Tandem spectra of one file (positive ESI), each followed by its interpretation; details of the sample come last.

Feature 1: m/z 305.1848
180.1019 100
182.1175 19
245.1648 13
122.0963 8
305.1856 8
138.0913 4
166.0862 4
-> Precursor loses C2H4O2 to 245.1648. Candidate ion formulas, none certain: C17H25N2O3+ (score 0.88, explains 95%). The first would be C17H24N2O3 as [M+H]+. Under C17H25N2O3+: assigned ions: 245.1648 C15H21N2O+, 182.1175 C10H16NO2+, 180.1019 C10H14NO2+, 166.0862 C9H12NO2+, 138.0913 C8H12NO+, 122.0963 C8H12N+. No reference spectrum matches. It comes off at 203 s.

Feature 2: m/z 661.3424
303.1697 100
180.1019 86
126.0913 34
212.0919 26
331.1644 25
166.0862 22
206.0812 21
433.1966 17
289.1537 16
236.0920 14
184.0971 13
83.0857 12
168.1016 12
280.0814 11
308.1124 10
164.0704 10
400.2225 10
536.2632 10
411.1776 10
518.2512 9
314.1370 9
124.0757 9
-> Tentative composition C33H49N4O10+. Confidence 0.50. It comes off at 203 s.
Annotated peaks: 83.0857 = C6H11+ | 124.0757 = C7H10NO+ | 126.0913 = C7H12NO+ | 164.0704 = C9H10NO2+ | 166.0862 = C9H12NO2+ | 168.1016 = C9H14NO2+ | 180.1019 = C10H14NO2+ | 184.0971 = C9H14NO3+ | 206.0812 = C11H12NO3+ | 212.0919 = C10H14NO4+ | 236.0920 = C12H14NO4+ | 280.0814 = C13H14NO6+ | 289.1537 = C16H21N2O3+ | 303.1697 = C17H23N2O3+ | 308.1124 = C15H18NO6+ | 331.1644 = C18H23N2O4+ | 400.2225 = C22H30N3O4+ | 433.1966 = C22H29N2O7+

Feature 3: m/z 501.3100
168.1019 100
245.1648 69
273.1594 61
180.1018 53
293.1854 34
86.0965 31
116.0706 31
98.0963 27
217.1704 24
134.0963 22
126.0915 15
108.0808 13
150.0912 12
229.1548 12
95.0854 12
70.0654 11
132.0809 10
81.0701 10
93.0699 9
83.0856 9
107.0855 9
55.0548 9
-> Low-mass fragments fit 134.0963 C9H12N+, 132.0809 C9H10N+, 116.0706 C5H10NO2+, 108.0808 C7H10N+, 107.0855 C8H11+, 98.0963 C6H12N+, 95.0854 C7H11+, 93.0699 C7H9+, 86.0965 C5H12N+, 83.0856 C6H11+, 81.0701 C6H9+, 70.0654 C4H8N+, 55.0548 C4H7+. Candidate ion formulas, none certain: C32H41N2O3+ (score 0.13, explains 100%). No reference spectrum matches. It comes off at 203 s.

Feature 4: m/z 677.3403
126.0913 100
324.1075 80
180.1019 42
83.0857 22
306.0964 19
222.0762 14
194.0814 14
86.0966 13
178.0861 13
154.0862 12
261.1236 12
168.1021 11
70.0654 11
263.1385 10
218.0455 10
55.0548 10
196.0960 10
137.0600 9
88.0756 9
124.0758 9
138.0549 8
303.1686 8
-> Low-mass fragments fit 88.0756 C4H10NO+, 86.0966 C5H12N+, 83.0857 C6H11+, 70.0654 C4H8N+, 55.0548 C4H7+. No confident formula. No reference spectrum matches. It comes off at 202 s.

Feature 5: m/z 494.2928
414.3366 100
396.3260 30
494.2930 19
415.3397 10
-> C27H44NO5S+; most likely C27H43NO5S as [M+H]+. No structure assigned. Confidence 0.81. It comes off at 201 s.
Annotated peaks: 396.3260 = C27H42NO+ (H2O4S lost) | 414.3366 = C27H44NO2+ (SO3 lost) | 494.2930 = C27H44NO5S+ (precursor)

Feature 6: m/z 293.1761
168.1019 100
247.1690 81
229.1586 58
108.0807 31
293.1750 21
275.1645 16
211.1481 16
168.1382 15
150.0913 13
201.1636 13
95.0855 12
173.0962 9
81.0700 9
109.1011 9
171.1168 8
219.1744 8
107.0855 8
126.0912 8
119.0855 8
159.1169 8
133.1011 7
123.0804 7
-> Tentative composition C17H25O4+. Confidence 0.80. It comes off at 207 s.
Annotated peaks: 81.0700 = C6H9+ | 95.0855 = C7H11+ (C10H14O4 lost) | 107.0855 = C8H11+ (C9H14O4 lost) | 109.1011 = C8H13+ (C9H12O4 lost) | 119.0855 = C9H11+ (C8H14O4 lost) | 123.0804 = C8H11O+ (C9H14O3 lost) | 133.1011 = C10H13+ (C7H12O4 lost) | 159.1169 = C12H15+ (C5H10O4 lost) | 171.1168 = C13H15+ (C4H10O4 lost) | 173.0962 = C12H13O+ (C5H12O3 lost) | 201.1636 = C15H21+ (C2H4O4 lost) | 211.1481 = C16H19+ (CH6O4 lost) | 219.1744 = C15H23O+ (C2H2O3 lost) | 229.1586 = C16H21O+ (CH2O2 + H2O lost) | 247.1690 = C16H23O2+ (CH2O2 lost) | 275.1645 = C17H23O3+ (H2O lost) | 293.1750 = C17H25O4+ (precursor)

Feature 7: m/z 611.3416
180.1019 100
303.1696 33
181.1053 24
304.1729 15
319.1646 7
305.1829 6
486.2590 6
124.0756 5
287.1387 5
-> C33H47N4O7+; most likely C33H46N4O7 as [M+H]+. No structure assigned. Likely class: Tetrapyrroles and derivatives. Confidence 0.83. It comes off at 208 s.
Annotated peaks: 124.0756 = C7H10NO+ | 180.1019 = C10H14NO2+ | 287.1387 = C16H19N2O3+ | 303.1696 = C17H23N2O3+ | 305.1829 = C12H25N4O5+ | 319.1646 = C17H23N2O4+ | 486.2590 = C26H36N3O6+ (C7H11NO lost)

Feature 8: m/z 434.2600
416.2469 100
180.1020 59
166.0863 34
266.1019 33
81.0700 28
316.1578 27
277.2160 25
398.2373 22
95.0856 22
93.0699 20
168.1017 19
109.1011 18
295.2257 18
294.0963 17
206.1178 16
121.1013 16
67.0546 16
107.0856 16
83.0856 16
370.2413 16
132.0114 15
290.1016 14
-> C21H40NO6S+; most likely C21H39NO6S as [M+H]+. No structure assigned. This scan alone may not settle the call. Confidence 0.77. It comes off at 203 s.
Annotated peaks: 67.0546 = C5H7+ | 81.0700 = C6H9+ | 83.0856 = C6H11+ | 93.0699 = C7H9+ | 95.0856 = C7H11+ | 107.0856 = C8H11+ | 109.1011 = C8H13+ | 132.0114 = C4H6NO2S+ | 166.0863 = C9H12NO2+ | 168.1017 = C9H14NO2+ | 180.1020 = C10H14NO2+ | 206.1178 = C12H16NO2+ | 277.2160 = C18H29O2+ (C3H11NO4S lost) | 295.2257 = C18H31O3+ (C3H9NO3S lost) | 316.1578 = C15H26NO4S+ (C6H14O2 lost) | 370.2413 = C20H36NO3S+ (CH2O2 + H2O lost) | 398.2373 = C21H36NO4S+ (2 H2O lost) | 416.2469 = C21H38NO5S+ (H2O lost)

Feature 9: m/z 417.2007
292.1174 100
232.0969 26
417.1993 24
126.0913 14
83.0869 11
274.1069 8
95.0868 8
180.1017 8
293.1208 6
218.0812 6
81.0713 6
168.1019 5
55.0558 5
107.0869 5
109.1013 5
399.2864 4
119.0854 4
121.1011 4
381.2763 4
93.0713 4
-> C22H29N2O6+; most likely C22H28N2O6 as [M+H]+. No structure assigned. This scan alone may not settle the call. Confidence 0.79. It comes off at 205 s.
Annotated peaks: 95.0868 = C7H11+ | 109.1013 = C8H13+ | 119.0854 = C9H11+ | 126.0913 = C7H12NO+ | 168.1019 = C9H14NO2+ | 180.1017 = C10H14NO2+ | 218.0812 = C12H12NO3+ (C10H17NO3 lost) | 232.0969 = C13H14NO3+ (C9H15NO3 lost) | 274.1069 = C15H16NO4+ (C7H13NO2 lost) | 292.1174 = C15H18NO5+ (C7H11NO lost) | 417.1993 = C22H29N2O6+ (precursor)

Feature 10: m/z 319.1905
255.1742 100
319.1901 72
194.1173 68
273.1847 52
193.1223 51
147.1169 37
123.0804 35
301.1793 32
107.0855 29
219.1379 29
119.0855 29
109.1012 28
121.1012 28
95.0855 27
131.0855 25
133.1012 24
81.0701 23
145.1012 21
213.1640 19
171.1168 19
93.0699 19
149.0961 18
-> C19H27O4+; most likely C19H26O4 as [M+H]+. No structure assigned. Confidence 0.90. It comes off at 208 s.
Annotated peaks: 81.0701 = C6H9+ | 93.0699 = C7H9+ | 95.0855 = C7H11+ | 107.0855 = C8H11+ | 109.1012 = C8H13+ | 119.0855 = C9H11+ | 123.0804 = C8H11O+ (C11H16O3 lost) | 131.0855 = C10H11+ (C9H16O4 lost) | 133.1012 = C10H13+ (C9H14O4 lost) | 145.1012 = C11H13+ (C8H14O4 lost) | 147.1169 = C11H15+ (C8H12O4 lost) | 149.0961 = C10H13O+ (C9H14O3 lost) | 171.1168 = C13H15+ (C6H12O4 lost) | 193.1223 = C12H17O2+ (C7H10O2 lost) | 213.1640 = C16H21+ (C3H6O4 lost) | 219.1379 = C14H19O2+ (C5H8O2 lost) | 255.1742 = C18H23O+ (CH2O2 + H2O lost) | 273.1847 = C18H25O2+ (CH2O2 lost) | 301.1793 = C19H25O3+ (H2O lost) | 319.1901 = C19H27O4+ (precursor)

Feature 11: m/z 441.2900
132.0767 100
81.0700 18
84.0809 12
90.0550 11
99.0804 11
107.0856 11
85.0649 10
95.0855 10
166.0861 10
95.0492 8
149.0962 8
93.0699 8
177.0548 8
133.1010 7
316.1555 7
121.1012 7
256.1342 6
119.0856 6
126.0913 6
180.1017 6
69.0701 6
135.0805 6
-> Low-mass fragments fit 133.1010 C10H13+, 119.0856 C9H11+, 107.0856 C8H11+, 95.0855 C7H11+, 93.0699 C7H9+, 90.0550 C3H8NO2+, 84.0809 C5H10N+, 81.0700 C6H9+, 69.0701 C5H9+. No confident formula. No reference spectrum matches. It comes off at 208 s.

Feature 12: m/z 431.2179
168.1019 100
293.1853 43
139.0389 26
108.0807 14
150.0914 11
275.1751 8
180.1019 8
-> Low-mass fragments fit 108.0807 C7H10N+. Candidate ion formulas, none certain: C23H31N2O6+ (score 0.35, explains 93%). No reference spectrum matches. It comes off at 202 s.

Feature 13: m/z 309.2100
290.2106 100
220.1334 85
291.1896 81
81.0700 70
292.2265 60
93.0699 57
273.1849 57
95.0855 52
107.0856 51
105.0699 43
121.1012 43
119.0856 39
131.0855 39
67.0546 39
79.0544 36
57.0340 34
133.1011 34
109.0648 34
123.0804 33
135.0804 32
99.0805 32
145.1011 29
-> Low-mass fragments fit 145.1011 C11H13+, 133.1011 C10H13+, 131.0855 C10H11+, 119.0856 C9H11+, 107.0856 C8H11+, 105.0699 C8H9+, 95.0855 C7H11+, 93.0699 C7H9+, 81.0700 C6H9+, 79.0544 C6H7+, 67.0546 C5H7+, 57.0340 C3H5O+. No confident formula. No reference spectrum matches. It comes off at 201 s.

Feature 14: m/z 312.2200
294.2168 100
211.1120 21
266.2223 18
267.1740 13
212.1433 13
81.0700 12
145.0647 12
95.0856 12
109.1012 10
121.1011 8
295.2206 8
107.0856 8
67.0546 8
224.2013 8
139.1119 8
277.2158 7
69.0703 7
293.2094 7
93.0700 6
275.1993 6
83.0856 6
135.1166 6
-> Low-mass fragments fit 135.1166 C10H15+, 109.1012 C8H13+, 107.0856 C8H11+, 95.0856 C7H11+, 93.0700 C7H9+, 83.0856 C6H11+, 81.0700 C6H9+, 69.0703 C5H9+, 67.0546 C5H7+. No confident formula. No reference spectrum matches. It comes off at 209 s.

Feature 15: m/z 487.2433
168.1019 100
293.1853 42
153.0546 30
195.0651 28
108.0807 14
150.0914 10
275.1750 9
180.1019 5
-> Low-mass fragments fit 108.0807 C7H10N+. Candidate ion formulas, none certain: C26H35N2O7+ (score 0.17, explains 94%). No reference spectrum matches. It comes off at 204 s.

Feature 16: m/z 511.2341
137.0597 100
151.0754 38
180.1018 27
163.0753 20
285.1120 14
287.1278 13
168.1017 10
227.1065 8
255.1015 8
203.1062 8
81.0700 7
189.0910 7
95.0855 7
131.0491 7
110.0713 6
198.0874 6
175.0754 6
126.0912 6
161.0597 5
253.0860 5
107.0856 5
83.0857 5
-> Tentative composition C29H35O8+. Confidence 0.69. It comes off at 201 s.
Annotated peaks: 81.0700 = C6H9+ | 83.0857 = C6H11+ | 95.0855 = C7H11+ | 107.0856 = C8H11+ | 131.0491 = C9H7O+ | 137.0597 = C8H9O2+ | 151.0754 = C9H11O2+ | 161.0597 = C10H9O2+ | 163.0753 = C10H11O2+ | 175.0754 = C11H11O2+ | 189.0910 = C12H13O2+ | 203.1062 = C13H15O2+ | 227.1065 = C15H15O2+ | 253.0860 = C16H13O3+ | 255.1015 = C16H15O3+ | 285.1120 = C17H17O4+ | 287.1278 = C17H19O4+

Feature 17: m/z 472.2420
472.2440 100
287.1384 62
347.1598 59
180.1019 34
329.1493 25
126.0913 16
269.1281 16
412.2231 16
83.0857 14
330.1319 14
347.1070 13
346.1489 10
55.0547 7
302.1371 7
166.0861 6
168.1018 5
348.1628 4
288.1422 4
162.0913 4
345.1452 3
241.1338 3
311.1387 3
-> Tentative composition C25H34N3O6+. Confidence 0.59. It comes off at 207 s.
Annotated peaks: 55.0547 = C4H7+ | 83.0857 = C6H11+ | 126.0913 = C7H12NO+ | 162.0913 = C10H12NO+ | 166.0861 = C9H12NO2+ | 168.1018 = C9H14NO2+ | 180.1019 = C10H14NO2+ | 241.1338 = C15H17N2O+ | 269.1281 = C16H17N2O2+ | 287.1384 = C16H19N2O3+ (C9H15NO3 lost) | 311.1387 = C18H19N2O3+ (C7H15NO3 lost) | 329.1493 = C18H21N2O4+ (C7H13NO2 lost) | 330.1319 = C18H20NO5+ (C7H14N2O lost) | 345.1452 = C18H21N2O5+ (C7H13NO lost) | 347.1598 = C18H23N2O5+ (C7H11NO lost) | 412.2231 = C23H30N3O4+ (C2H4O2 lost) | 472.2440 = C25H34N3O6+ (precursor)

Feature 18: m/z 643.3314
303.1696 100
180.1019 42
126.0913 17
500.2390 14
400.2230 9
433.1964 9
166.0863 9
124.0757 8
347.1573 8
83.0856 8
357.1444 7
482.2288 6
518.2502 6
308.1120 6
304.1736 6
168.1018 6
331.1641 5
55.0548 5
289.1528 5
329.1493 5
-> C33H47N4O9+; most likely C33H46N4O9 as [M+H]+. No structure assigned. Confidence 0.81. It comes off at 205 s.
Annotated peaks: 55.0548 = C4H7+ | 83.0856 = C6H11+ | 124.0757 = C7H10NO+ | 126.0913 = C7H12NO+ | 166.0863 = C9H12NO2+ | 168.1018 = C9H14NO2+ | 180.1019 = C10H14NO2+ | 303.1696 = C17H23N2O3+ | 308.1120 = C15H18NO6+ | 329.1493 = C18H21N2O4+ | 331.1641 = C18H23N2O4+ | 347.1573 = C13H23N4O7+ | 357.1444 = C19H21N2O5+ | 400.2230 = C22H30N3O4+ | 482.2288 = C26H32N3O6+ (C7H15NO3 lost) | 500.2390 = C26H34N3O7+ (C7H13NO2 lost)

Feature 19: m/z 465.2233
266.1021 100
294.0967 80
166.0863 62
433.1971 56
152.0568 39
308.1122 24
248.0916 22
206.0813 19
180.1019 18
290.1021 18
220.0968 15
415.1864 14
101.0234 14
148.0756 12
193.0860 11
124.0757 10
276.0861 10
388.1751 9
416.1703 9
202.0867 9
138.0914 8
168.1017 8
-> Precursor loses CH4O to 433.1971. Low-mass fragments fit 101.0234 C4H5O3+. Candidate ion formulas, none certain: C23H33N2O8+ (score 0.13, explains 100%). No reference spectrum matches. It comes off at 202 s.

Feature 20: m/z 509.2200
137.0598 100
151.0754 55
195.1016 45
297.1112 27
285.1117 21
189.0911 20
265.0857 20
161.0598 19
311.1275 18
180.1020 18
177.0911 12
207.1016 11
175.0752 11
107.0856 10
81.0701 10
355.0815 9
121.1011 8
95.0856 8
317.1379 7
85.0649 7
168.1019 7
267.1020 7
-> C29H33O8+; most likely C29H32O8 as [M+H]+. No structure assigned. Confidence 0.79. It comes off at 209 s.
Annotated peaks: 81.0701 = C6H9+ | 85.0649 = C5H9O+ | 95.0856 = C7H11+ | 107.0856 = C8H11+ | 137.0598 = C8H9O2+ | 151.0754 = C9H11O2+ | 161.0598 = C10H9O2+ | 175.0752 = C11H11O2+ | 177.0911 = C11H13O2+ | 189.0911 = C12H13O2+ | 195.1016 = C11H15O3+ | 207.1016 = C12H15O3+ | 265.0857 = C17H13O3+ | 267.1020 = C17H15O3+ | 285.1117 = C17H17O4+ | 297.1112 = C18H17O4+ | 311.1275 = C19H19O4+ (C10H14O4 lost) | 317.1379 = C18H21O5+ (C11H12O3 lost) | 355.0815 = C19H15O7+ (C10H18O lost)

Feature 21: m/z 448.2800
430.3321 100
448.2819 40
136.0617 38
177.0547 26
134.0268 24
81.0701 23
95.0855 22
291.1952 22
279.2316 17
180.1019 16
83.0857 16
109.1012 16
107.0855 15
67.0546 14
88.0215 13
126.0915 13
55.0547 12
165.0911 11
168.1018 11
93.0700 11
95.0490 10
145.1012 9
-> Low-mass fragments fit 145.1012 C11H13+, 109.1012 C8H13+, 107.0855 C8H11+, 95.0855 C7H11+, 93.0700 C7H9+, 83.0857 C6H11+, 81.0701 C6H9+, 67.0546 C5H7+, 55.0547 C4H7+. No confident formula. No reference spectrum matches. It comes off at 209 s.

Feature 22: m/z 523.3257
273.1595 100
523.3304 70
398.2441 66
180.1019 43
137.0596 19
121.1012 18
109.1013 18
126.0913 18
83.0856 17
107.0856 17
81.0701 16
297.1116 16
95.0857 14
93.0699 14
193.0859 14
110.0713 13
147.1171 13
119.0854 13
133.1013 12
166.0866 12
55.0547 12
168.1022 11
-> Low-mass fragments fit 147.1171 C11H15+, 133.1013 C10H13+, 119.0854 C9H11+, 109.1013 C8H13+, 107.0856 C8H11+, 95.0857 C7H11+, 93.0699 C7H9+, 83.0856 C6H11+, 81.0701 C6H9+, 55.0547 C4H7+. No confident formula. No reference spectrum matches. It comes off at 206 s.

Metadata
Organism or sample type: Homo sapiens
Acquired on: Q Exactive
Clinical group: healthy
Material: feces
Method: C18 positive ESI, Q Exactive
Extract: ethanol-water (9:1)
Project: Amerindians UrbanizationGradient
Keywords: feces, urine, skin, urban
